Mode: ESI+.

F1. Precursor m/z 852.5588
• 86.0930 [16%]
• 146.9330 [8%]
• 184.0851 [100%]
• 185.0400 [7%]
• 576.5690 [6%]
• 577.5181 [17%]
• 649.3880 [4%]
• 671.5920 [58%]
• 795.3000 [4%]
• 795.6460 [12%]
Likely the lipid PI 34:2 (C43H79O13P, [M+NH4]+). This scan alone may not settle the call. (p = 0.75). RT 23.2 min.
Annotated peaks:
- 577.5181 C37H69O4+
- 576.5690 C38H74NO2+

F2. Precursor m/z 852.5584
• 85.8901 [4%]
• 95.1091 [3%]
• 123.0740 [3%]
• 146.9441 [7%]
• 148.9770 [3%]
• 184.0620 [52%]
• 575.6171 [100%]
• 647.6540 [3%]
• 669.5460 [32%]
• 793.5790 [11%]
Tentative composition C43H83NO13P+. This scan alone may not settle the call. RT 23.1 min.

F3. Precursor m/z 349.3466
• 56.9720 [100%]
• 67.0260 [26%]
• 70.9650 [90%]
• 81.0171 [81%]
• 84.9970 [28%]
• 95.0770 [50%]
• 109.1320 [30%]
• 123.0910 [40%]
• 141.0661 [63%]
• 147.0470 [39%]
Ion formula C24H45O+; adduct and structure open. This scan alone may not settle the call. RT 23.2 min.

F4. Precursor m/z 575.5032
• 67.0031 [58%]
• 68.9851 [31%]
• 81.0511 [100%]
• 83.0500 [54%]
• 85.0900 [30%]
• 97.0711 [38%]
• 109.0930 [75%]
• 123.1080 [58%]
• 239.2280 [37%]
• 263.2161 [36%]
Ion formula C37H67O4+; adduct and structure open. This scan alone may not settle the call. RT 23.1 min.

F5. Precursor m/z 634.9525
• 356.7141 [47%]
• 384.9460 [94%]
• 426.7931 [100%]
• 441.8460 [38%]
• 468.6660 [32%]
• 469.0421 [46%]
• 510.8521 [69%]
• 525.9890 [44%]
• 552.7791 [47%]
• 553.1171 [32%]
Reads as inorganic or metal-containing ion. (p = 0.65). RT 23.1 min.

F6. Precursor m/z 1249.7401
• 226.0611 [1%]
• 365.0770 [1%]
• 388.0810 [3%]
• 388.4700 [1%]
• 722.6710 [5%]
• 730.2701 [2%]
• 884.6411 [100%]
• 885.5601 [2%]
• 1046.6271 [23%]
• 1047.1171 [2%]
Tentatively CCCCCCCCCCCCCC=CC(O)C(COC1OC(CO)C(OC2OC(CO)C(OC3OC(CO)C(O)C(O)C3NC(C)=O)C(OC3OC(CO)C(O)C(O)C3O)C2O)C(O)C1O)NC(=O)CCCCCCCCCCCCCCC or a related isomer (C60H110N2O23, [M+Na]+). Likely class: Sphingolipids. This scan alone may not settle the call. (p = 0.52). RT 23.2 min.

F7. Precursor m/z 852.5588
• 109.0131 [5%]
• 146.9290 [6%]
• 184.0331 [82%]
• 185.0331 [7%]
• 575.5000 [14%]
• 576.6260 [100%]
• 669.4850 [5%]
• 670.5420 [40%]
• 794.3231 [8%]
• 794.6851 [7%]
Tentative composition C43H83NO13P+. This scan alone may not settle the call. RT 23.1 min.

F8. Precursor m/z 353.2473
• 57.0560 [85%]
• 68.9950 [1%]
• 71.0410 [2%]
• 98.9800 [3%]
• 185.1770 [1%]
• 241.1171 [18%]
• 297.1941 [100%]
Ion formula C24H33O2+; adduct and structure open. This scan alone may not settle the call. Some main peaks are unassigned, so the spectrum may be mixed. RT 23.1 min.

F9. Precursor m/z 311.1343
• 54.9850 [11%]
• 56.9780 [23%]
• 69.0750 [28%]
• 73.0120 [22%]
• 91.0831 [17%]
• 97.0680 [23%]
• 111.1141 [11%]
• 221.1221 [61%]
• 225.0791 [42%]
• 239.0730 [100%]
Reads as siloxane background ion. This scan alone may not settle the call. (p = 0.93). RT 23.2 min.

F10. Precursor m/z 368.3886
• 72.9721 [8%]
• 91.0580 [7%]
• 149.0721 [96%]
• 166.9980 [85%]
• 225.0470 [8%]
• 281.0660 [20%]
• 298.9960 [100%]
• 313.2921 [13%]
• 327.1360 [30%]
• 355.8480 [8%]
Reads as siloxane background ion. This scan alone may not settle the call. (p = 0.93). RT 23.2 min.

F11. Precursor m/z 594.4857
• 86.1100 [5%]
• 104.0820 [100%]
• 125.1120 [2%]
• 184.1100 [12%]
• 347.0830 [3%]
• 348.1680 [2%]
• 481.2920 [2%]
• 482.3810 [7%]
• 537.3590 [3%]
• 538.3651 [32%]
C32H69NO6P+; most likely C32H68NO6P as [M+H]+. No structure assigned. Likely class: Glycerophospholipids. This scan alone may not settle the call. (p = 0.90). RT 23.2 min.
Annotated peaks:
- 184.1100 C6H19NO3P+

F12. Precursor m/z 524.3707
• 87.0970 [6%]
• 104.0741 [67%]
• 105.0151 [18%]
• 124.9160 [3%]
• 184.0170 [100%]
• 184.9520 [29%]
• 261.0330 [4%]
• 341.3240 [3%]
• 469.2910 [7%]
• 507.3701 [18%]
Ion formula C26H55NO7P+; adduct and structure open. This scan alone may not settle the call. RT 23.1 min.

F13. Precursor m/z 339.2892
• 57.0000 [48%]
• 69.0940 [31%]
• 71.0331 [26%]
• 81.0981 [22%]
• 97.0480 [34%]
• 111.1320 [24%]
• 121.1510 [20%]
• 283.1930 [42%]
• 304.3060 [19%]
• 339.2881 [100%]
Not annotated. RT 23.1 min.

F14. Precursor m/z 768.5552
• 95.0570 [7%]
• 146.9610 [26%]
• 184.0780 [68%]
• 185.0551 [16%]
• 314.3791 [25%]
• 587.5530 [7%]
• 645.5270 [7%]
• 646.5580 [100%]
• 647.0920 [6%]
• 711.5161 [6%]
Tentative composition C43H79NO8P+. Some main peaks are unassigned, so the spectrum may be mixed. RT 23.2 min.

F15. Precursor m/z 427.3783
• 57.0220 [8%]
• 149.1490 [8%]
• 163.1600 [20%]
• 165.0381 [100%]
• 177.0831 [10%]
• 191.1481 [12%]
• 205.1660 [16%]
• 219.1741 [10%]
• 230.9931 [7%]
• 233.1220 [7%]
Ion formula C26H51O4+; adduct and structure open. This scan alone may not settle the call. Some main peaks are unassigned, so the spectrum may be mixed. RT 23.2 min.

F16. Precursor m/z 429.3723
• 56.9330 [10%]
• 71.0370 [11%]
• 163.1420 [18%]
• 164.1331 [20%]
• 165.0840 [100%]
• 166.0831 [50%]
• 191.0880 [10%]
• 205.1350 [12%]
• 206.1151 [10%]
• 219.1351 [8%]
Ion formula C29H49O2+; adduct and structure open. This scan alone may not settle the call. Some main peaks are unassigned, so the spectrum may be mixed. RT 23.1 min.

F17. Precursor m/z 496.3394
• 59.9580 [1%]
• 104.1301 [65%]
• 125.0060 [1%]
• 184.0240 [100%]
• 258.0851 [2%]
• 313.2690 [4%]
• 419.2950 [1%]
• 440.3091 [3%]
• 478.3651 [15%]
Tentative composition C24H51NO7P+. RT 23.1 min.

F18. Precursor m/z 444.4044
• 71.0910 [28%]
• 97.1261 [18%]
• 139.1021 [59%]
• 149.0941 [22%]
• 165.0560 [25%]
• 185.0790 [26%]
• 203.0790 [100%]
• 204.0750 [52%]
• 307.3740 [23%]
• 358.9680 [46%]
Tentative composition C26H54NO4+. Some main peaks are unassigned, so the spectrum may be mixed. RT 23.2 min.

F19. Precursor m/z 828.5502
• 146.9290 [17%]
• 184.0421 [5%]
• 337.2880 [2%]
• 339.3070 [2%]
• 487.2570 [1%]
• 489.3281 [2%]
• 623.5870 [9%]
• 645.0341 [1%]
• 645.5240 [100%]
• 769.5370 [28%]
C46H80NNaO8P+; most likely C46H80NO8P as [M+Na]+. No structure assigned. Likely class: Glycerophospholipids. This scan alone may not settle the call. (p = 0.90). RT 23.2 min.
Annotated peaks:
- 645.5240 C44H69O3+ loss of C2H11NNaO5P

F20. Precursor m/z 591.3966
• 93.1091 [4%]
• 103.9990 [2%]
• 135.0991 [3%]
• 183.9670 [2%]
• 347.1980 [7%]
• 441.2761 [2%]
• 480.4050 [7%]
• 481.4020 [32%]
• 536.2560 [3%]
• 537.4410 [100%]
Tentative composition C38H56O3P+. This scan alone may not settle the call. Some main peaks are unassigned, so the spectrum may be mixed. RT 23.2 min.

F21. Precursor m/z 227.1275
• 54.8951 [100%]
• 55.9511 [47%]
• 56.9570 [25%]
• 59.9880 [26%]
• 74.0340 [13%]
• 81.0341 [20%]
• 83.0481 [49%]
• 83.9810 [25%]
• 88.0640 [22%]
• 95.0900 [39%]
Ion formula C12H19O4+; adduct and structure open. This scan alone may not settle the call. Some main peaks are unassigned, so the spectrum may be mixed. RT 23.1 min.

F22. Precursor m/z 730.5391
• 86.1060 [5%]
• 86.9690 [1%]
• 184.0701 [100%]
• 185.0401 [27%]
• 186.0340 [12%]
Ion formula C40H77NO8P+; adduct and structure open. This scan alone may not settle the call. RT 23.2 min.

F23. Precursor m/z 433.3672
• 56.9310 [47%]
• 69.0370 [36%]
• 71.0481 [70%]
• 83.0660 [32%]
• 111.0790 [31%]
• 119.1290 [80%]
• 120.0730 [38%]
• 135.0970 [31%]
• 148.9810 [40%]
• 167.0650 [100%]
No annotation. RT 23.2 min.

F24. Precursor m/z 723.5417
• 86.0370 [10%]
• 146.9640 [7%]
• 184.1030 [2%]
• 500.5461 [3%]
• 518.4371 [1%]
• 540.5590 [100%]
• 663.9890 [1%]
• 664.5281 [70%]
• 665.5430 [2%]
Likely the lipid SM 34:2;O2 (C39H77N2O6P, [M+Na]+). This scan alone may not settle the call. (p = 0.89). RT 23.1 min.

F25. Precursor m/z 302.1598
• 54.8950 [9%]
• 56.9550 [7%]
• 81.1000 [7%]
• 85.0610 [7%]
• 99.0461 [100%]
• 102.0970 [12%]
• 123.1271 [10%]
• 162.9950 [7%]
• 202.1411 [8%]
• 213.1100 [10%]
Ion formula C14H24NO6+; adduct and structure open. This scan alone may not settle the call. Some main peaks are unassigned, so the spectrum may be mixed. RT 23.2 min.

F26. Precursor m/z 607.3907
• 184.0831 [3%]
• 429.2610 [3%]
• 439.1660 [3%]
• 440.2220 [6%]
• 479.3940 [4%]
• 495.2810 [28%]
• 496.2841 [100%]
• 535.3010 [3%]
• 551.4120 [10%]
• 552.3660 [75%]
Tentative composition C38H56O4P+. This scan alone may not settle the call. Some main peaks are unassigned, so the spectrum may be mixed. RT 23.1 min.

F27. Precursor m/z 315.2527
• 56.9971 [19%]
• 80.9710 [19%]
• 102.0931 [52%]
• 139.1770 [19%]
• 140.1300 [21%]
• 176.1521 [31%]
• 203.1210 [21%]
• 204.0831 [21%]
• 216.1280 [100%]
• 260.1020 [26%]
Not annotated. RT 23.1 min.

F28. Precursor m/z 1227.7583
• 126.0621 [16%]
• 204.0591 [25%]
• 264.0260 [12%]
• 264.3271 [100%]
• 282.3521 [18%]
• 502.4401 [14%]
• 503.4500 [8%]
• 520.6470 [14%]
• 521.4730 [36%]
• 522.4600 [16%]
Ion formula C60H111N2O23+; adduct and structure open. This scan alone may not settle the call. Some main peaks are unassigned, so the spectrum may be mixed. RT 23.2 min.

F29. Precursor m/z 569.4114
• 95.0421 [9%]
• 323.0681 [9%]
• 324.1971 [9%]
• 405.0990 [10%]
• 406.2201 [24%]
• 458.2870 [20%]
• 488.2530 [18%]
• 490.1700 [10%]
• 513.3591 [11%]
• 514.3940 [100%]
Tentative composition C36H58O3P+. This scan alone may not settle the call. RT 23.1 min.

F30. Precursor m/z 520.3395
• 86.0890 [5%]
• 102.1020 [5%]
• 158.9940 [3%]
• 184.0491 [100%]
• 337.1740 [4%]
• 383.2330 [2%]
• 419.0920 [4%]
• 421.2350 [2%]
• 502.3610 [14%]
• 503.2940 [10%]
Ion formula C26H51NO7P+; adduct and structure open. Likely class: Glycerophospholipids. This scan alone may not settle the call. (p = 0.95). RT 23.1 min.

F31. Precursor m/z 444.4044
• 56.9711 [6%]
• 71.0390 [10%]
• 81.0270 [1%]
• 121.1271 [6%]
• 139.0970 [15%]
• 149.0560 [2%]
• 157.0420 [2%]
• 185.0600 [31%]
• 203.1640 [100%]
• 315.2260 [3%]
Likely 3-pentadecanoyloxyundecanoic acid, CCCCCCCCCCCCCCC(=O)OC(CCCCCCCC)CC(=O)O or a close isomer (C26H50O4, [M+NH4]+). (p = 0.83). RT 23.1 min.
Structure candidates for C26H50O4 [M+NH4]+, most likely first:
- 3-pentadecanoyloxyundecanoic acid, CCCCCCCCCCCCCCC(=O)OC(CCCCCCCC)CC(=O)O: 13%
- not listed: 87%
Annotated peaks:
- 203.1640 C11H23O3+

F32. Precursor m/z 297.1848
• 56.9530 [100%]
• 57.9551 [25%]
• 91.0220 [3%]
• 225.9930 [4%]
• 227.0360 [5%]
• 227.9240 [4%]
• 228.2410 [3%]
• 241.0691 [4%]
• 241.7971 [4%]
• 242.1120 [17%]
Ion formula C20H25O2+; adduct and structure open. This scan alone may not settle the call. Some main peaks are unassigned, so the spectrum may be mixed. RT 23.2 min.

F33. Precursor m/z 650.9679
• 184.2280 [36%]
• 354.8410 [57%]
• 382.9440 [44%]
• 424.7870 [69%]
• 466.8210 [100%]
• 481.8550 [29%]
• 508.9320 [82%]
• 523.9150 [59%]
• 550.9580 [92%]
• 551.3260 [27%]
Reads as inorganic or metal-containing ion. (p = 0.65). RT 23.1 min.

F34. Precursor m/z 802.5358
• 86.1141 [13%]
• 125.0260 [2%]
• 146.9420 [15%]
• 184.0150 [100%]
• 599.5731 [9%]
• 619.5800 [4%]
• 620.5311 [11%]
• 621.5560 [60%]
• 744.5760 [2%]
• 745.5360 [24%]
C44H78NNaO8P+; most likely C44H78NO8P as [M+Na]+. No structure assigned. This scan alone may not settle the call. (p = 0.75). RT 23.2 min.
Annotated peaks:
- 621.5560 C41H74NaO2+ loss of C3H4NO6P

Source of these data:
Sample origin: Homo sapiens
Instrument: Orbitrap Eclipse
Method: MS/MS in quadrupole linear ion trap
Material: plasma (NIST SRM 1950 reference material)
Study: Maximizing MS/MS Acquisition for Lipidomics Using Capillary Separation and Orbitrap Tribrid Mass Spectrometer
